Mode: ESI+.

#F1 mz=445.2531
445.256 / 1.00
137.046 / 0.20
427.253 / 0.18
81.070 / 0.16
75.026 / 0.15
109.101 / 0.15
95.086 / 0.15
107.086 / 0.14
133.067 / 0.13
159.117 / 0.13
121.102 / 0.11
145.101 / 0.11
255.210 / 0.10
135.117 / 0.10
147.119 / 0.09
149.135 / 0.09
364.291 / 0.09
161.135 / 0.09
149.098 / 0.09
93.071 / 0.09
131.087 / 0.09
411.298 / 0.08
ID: Best ion formula, uncertain: C24H38NaO6+. This ion alone may not settle the call. tR 262 s.

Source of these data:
Species: Mus musculus
Acquired on: Q-Exactive
Preparation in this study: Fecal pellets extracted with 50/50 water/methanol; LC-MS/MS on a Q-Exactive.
Material: feces
Latitude and longitude as deposited: 32.84 N, 117.26 W
Genotype: LDLR knockout
Time: collection 4
Treatment: room air control
Medium: high-fat diet
Dose: 4 weeks
Extract: 50/50 water/methanol
Setting: On counter
Cage: 12
Title: Mouse Fecal Metabolites
Repository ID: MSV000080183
